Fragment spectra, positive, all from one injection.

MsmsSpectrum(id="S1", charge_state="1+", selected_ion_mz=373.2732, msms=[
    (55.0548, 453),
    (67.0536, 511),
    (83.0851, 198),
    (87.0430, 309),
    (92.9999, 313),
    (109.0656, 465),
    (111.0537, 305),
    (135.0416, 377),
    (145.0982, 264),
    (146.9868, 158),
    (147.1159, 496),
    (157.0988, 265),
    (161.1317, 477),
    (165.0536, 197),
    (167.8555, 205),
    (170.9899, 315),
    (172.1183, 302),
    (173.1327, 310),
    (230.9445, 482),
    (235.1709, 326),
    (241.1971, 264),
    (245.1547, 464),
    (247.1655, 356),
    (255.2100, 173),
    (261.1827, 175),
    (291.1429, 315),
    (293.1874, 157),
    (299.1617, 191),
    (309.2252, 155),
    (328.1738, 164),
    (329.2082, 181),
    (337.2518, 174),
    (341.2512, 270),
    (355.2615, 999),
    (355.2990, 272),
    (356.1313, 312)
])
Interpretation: Composition C24H37O3+; not identified further. It comes off at 10.4 min.

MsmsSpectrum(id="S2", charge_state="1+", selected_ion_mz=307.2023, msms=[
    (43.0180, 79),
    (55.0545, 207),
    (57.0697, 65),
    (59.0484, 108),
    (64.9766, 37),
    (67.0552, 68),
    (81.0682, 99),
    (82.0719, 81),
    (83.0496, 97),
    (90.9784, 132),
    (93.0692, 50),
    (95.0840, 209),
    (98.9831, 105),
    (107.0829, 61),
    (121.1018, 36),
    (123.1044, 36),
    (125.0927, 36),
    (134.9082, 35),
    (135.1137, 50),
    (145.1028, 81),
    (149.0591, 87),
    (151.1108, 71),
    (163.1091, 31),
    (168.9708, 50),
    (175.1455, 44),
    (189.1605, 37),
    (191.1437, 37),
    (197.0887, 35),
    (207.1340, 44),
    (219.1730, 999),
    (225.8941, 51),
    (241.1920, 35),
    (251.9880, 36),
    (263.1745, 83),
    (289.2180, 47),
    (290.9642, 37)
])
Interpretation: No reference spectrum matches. Ranked ion formulas (unconfirmed): C17H27N2O3+ (67% of fragment height); C15H32O4P+ (72% of fragment height). By mass alone: 93.0692 C7H9+, 83.0496 C5H7O+, 59.0484 C3H7O+, 57.0697 C4H9+, 55.0545 C4H7+, 43.0180 C2H3O+. It comes off at 10.5 min.

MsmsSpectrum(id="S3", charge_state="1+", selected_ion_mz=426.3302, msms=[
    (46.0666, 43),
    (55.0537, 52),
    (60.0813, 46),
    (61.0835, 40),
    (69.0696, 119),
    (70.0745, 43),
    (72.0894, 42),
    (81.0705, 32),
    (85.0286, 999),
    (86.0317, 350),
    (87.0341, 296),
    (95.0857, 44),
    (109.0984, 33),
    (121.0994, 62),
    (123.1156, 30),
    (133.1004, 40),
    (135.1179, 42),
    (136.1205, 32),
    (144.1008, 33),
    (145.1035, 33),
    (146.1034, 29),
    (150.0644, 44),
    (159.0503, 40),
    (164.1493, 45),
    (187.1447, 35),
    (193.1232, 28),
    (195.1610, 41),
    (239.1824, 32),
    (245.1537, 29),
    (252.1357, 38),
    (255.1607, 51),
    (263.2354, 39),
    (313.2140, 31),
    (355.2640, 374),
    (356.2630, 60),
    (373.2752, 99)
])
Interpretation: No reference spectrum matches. No formula scored well. By mass alone: 85.0286 C4H5O2+, 69.0696 C5H9+, 55.0537 C4H7+. Possible markers: 85.0286 (the acylcarnitine marker). It comes off at 10.3 min.

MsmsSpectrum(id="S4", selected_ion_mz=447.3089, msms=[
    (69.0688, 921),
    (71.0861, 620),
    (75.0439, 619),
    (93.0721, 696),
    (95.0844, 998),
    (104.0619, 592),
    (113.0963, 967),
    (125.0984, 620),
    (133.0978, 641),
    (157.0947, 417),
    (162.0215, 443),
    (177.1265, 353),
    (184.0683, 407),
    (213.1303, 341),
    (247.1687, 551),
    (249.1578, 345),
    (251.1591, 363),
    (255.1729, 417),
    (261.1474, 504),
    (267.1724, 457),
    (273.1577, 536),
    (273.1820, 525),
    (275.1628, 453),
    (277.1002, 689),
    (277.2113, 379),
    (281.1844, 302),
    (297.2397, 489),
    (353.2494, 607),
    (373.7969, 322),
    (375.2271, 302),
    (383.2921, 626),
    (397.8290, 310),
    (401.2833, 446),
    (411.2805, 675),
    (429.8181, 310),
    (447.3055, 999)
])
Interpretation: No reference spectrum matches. No formula scored well. Neutral losses: CH2O2 + H2O to 383.2921. By mass alone: 113.0963 C7H13O+, 75.0439 C3H7O2+, 71.0861 C5H11+, 69.0688 C5H9+. It comes off at 10.4 min.

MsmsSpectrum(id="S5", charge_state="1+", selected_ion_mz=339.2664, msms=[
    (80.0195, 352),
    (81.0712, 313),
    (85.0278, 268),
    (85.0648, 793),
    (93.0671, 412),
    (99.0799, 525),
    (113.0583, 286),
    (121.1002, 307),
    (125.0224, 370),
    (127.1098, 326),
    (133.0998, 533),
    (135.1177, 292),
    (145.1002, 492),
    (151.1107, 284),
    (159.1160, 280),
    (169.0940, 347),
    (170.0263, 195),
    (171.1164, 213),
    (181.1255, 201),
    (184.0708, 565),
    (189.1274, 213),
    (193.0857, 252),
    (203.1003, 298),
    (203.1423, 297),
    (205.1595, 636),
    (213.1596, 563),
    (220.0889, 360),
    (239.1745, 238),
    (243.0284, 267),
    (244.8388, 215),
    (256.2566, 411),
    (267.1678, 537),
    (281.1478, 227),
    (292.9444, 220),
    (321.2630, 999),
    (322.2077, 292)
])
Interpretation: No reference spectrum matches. No formula scored well. By mass alone: 171.1164 C13H15+, 159.1160 C12H15+, 145.1002 C11H13+, 121.1002 C9H13+, 85.0648 C5H9O+, 85.0278 C4H5O2+. It comes off at 10.3 min.

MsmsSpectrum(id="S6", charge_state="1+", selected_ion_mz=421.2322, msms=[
    (45.0343, 20, "C2H5O+"),
    (55.0188, 26),
    (82.0721, 24),
    (95.0820, 19),
    (113.0938, 26),
    (139.1092, 23, "C7H16NaO+"),
    (141.0876, 32, "C6H14NaO2+"),
    (146.9814, 165, "C2H5NaO4P+"),
    (159.0750, 16),
    (184.0747, 38),
    (203.0429, 40, "C6H13NaO4P+"),
    (203.1397, 18),
    (221.0537, 164, "C6H15NaO5P+"),
    (222.0618, 19),
    (227.1810, 22),
    (230.0362, 19),
    (247.1690, 19, "C16H23O2+"),
    (263.1935, 21),
    (273.0739, 21),
    (273.2187, 37),
    (278.9958, 22),
    (294.8437, 24),
    (315.0709, 16),
    (321.1429, 310, "C12H27NaO6P+"),
    (322.1487, 26),
    (327.1624, 17),
    (328.7933, 20),
    (343.3012, 29),
    (359.7561, 16),
    (361.3023, 52),
    (373.7732, 23),
    (375.3234, 37),
    (385.3095, 36),
    (403.2412, 20),
    (403.3252, 128),
    (421.2314, 999, "C18H39NaO7P+ precursor")
])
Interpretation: [M+Na]+ of C18H39O7P; best candidate, uncertain: Tri(butoxyethyl)phosphate, CCCCOCCOP(=O)(OCCOCCCC)OCCOCCCC. It comes off at 10.7 min.
Chance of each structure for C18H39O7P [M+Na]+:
- Tri(butoxyethyl)phosphate, CCCCOCCOP(=O)(OCCOCCCC)OCCOCCCC, p=0.66
- none of these, p=0.34

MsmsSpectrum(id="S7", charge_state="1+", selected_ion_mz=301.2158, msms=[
    (55.0539, 130, "C4H7+"),
    (67.0554, 114),
    (71.0482, 102, "C4H7O+"),
    (79.0528, 106, "C6H7+"),
    (81.0700, 107, "C6H9+"),
    (91.0530, 187, "C7H7+"),
    (93.0691, 108, "C7H9+"),
    (97.1013, 113, "C7H13+"),
    (105.0676, 218),
    (107.0860, 236, "C8H11+"),
    (117.0695, 456, "C9H9+"),
    (119.0843, 155, "C9H11+"),
    (123.1157, 176, "C9H15+"),
    (131.0844, 492, "C10H11+"),
    (133.1005, 223, "C10H13+"),
    (135.1152, 171, "C10H15+"),
    (145.0999, 200, "C11H13+"),
    (147.1140, 100),
    (164.8722, 617),
    (171.1153, 138, "C13H15+"),
    (173.1316, 194, "C13H17+"),
    (183.9169, 105),
    (185.0962, 99, "C13H13O+"),
    (191.1780, 99, "C14H23+"),
    (195.1149, 100),
    (201.1621, 123, "C15H21+"),
    (207.1366, 128, "C13H19O2+ (loss of C7H10)"),
    (209.1279, 104),
    (219.1388, 206),
    (223.1465, 152, "C17H19+ (loss of C3H10O2)"),
    (237.1598, 136),
    (241.1912, 171),
    (255.1142, 165),
    (259.1639, 137),
    (283.2033, 233, "C20H27O+ (loss of H2O)"),
    (301.2142, 999, "C20H29O2+ precursor")
])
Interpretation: Composition C20H29O2+; not identified further. It comes off at 10.6 min.

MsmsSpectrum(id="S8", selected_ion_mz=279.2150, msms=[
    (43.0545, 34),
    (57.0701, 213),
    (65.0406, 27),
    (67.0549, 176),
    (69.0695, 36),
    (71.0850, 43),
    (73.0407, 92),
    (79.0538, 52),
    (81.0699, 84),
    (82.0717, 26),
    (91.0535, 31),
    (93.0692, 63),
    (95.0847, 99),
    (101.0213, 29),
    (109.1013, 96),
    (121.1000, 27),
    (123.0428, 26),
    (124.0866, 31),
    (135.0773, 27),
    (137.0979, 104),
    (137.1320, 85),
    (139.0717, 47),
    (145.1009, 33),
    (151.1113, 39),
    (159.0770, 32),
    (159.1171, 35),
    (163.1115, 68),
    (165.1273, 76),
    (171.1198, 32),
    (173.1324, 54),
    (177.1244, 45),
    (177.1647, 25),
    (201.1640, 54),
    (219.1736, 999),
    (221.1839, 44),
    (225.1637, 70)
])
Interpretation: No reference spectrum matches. No formula scored well. By mass alone: 137.1320 C10H17+, 109.1013 C8H13+, 95.0847 C7H11+, 93.0692 C7H9+, 81.0699 C6H9+, 79.0538 C6H7+, 67.0549 C5H7+, 57.0701 C4H9+. It comes off at 10.3 min.

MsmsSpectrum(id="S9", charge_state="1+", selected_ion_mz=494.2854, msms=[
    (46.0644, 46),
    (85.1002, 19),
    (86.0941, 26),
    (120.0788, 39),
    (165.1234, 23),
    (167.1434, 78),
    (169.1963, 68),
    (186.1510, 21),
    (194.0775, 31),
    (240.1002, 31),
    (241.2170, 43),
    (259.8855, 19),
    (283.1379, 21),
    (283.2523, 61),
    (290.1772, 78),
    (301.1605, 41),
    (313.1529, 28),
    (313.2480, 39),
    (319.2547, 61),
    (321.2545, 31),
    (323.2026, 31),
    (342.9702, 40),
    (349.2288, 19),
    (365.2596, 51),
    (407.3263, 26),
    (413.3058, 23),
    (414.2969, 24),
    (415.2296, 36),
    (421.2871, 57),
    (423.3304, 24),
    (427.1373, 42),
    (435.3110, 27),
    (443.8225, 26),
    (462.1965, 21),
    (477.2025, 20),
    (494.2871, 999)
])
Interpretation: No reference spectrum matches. No formula scored well. By mass alone: 85.1002 C6H13+, 46.0644 C2H8N+. It comes off at 10.4 min.

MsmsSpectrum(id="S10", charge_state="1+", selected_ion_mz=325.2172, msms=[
    (43.0182, 204, "C2H3O+"),
    (46.0648, 205),
    (57.0695, 443, "C4H9+"),
    (67.0558, 480),
    (69.0701, 681, "C5H9+"),
    (73.0407, 679),
    (77.0384, 266, "C6H5+"),
    (79.0545, 237, "C6H7+"),
    (83.0860, 265, "C6H11+"),
    (91.0538, 206, "C7H7+"),
    (93.0686, 410, "C7H9+"),
    (105.0707, 212),
    (107.0830, 198),
    (113.0597, 367, "C6H9O2+"),
    (117.0709, 281),
    (119.0847, 334, "C9H11+"),
    (129.0683, 588, "C10H9+"),
    (130.0779, 205, "C10H10+•"),
    (133.0970, 189),
    (156.0941, 305),
    (159.1176, 515),
    (161.1318, 412, "C12H17+"),
    (163.0134, 270),
    (169.1008, 956, "C13H13+"),
    (177.1639, 322, "C13H21+"),
    (185.1326, 193, "C14H17+"),
    (195.1153, 355, "C15H15+"),
    (199.0281, 280),
    (225.1354, 252),
    (225.1590, 248),
    (237.1609, 303, "C18H21+ (loss of C4H8O2)"),
    (245.8716, 217),
    (259.1693, 463, "C17H23O2+ (loss of C5H6)"),
    (265.2032, 193),
    (307.2059, 337, "C22H27O+ (loss of H2O)"),
    (325.2147, 999, "C22H29O2+ precursor")
])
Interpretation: C22H29O2+; most likely C22H28O2 as [M+H]+. No structure assigned. It comes off at 10.4 min.

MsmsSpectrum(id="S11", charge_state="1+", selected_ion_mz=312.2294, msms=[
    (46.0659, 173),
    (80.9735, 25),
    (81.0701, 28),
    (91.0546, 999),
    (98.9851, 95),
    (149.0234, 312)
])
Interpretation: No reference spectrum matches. No formula scored well. By mass alone: 91.0546 C7H7+, 46.0659 C2H8N+. Possible markers: 91.0546 (benzyl or tropylium). It comes off at 10.5 min.

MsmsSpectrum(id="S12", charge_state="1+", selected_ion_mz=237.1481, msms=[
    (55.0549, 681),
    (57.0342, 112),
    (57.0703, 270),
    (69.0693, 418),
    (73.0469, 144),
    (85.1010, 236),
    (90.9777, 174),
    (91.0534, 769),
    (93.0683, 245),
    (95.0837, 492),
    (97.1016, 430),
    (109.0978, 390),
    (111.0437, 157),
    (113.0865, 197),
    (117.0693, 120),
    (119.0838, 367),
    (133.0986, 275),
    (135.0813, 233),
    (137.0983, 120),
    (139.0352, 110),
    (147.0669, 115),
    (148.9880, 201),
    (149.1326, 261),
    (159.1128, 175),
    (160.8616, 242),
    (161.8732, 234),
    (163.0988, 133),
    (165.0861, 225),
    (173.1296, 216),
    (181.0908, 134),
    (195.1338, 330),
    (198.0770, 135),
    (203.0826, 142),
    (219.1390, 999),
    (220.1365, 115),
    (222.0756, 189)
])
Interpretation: Composition C14H21O3+; not identified further. It comes off at 10.6 min.

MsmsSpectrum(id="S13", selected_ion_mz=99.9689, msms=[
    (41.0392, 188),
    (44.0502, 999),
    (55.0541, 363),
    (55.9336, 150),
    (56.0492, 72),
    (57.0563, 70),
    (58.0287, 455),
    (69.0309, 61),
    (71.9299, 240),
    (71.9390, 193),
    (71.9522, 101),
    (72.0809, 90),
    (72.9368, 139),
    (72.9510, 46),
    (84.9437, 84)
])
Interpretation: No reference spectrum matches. No formula scored well. It comes off at 10.6 min.

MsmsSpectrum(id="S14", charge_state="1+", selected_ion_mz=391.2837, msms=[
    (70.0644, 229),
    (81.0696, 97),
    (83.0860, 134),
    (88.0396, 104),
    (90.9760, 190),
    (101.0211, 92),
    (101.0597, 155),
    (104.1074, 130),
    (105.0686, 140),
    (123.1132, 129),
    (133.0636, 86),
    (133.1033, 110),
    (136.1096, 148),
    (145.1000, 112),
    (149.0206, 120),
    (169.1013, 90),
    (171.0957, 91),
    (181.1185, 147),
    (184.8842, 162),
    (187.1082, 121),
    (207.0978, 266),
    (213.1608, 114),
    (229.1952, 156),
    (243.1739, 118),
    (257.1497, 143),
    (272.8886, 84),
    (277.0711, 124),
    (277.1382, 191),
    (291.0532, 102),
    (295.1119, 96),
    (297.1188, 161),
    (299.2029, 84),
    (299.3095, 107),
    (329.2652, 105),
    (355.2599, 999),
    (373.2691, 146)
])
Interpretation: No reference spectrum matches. No formula scored well. Neutral losses: H2O to 373.2691, 2 H2O to 355.2599. By mass alone: 169.1013 C13H13+, 145.1000 C11H13+, 104.1074 C5H14NO+, 101.0597 C5H9O2+, 88.0396 C3H6NO2+, 83.0860 C6H11+, 81.0696 C6H9+, 70.0644 C4H8N+. Possible markers: 70.0644 (proline immonium). It comes off at 10.3 min.

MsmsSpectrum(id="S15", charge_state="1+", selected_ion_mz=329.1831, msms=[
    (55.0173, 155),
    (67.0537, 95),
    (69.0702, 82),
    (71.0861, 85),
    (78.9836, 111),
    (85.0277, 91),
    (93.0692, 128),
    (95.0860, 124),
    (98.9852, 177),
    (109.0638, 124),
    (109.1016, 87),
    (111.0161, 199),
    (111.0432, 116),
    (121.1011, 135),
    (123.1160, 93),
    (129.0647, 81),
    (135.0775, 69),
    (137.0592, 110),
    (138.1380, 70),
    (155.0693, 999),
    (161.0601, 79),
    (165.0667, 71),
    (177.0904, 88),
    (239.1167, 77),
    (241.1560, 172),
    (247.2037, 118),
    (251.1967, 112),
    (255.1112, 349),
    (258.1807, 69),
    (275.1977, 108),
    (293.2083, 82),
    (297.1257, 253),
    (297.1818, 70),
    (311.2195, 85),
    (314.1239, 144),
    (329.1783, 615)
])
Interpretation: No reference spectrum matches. No formula scored well. By mass alone: 129.0647 C5H9N2O2+, 123.1160 C9H15+, 121.1011 C9H13+, 109.1016 C8H13+, 95.0860 C7H11+, 93.0692 C7H9+, 85.0277 C4H5O2+, 71.0861 C5H11+, 69.0702 C5H9+, 67.0537 C5H7+, 55.0173 C3H3O+. It comes off at 10.5 min.

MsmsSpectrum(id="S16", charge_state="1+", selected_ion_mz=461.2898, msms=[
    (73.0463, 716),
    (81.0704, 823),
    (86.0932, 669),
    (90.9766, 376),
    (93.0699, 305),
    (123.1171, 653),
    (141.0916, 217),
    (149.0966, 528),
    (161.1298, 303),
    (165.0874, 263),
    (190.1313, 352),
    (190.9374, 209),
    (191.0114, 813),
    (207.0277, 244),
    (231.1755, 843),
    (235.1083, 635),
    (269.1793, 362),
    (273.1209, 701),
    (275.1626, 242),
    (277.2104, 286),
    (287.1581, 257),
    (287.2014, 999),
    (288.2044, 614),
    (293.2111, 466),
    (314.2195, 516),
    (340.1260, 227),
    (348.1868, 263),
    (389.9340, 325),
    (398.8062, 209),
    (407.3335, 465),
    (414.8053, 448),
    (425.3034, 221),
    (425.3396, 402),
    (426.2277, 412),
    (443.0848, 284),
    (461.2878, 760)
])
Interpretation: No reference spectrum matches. No formula scored well. By mass alone: 123.1171 C9H15+, 93.0699 C7H9+, 81.0704 C6H9+. It comes off at 10.6 min.

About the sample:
Source: Homo sapiens
Acquired on: 6545 Q-TOF LC/MS
Method: reversed-phase LC
Dose: 5 uL injection
Study: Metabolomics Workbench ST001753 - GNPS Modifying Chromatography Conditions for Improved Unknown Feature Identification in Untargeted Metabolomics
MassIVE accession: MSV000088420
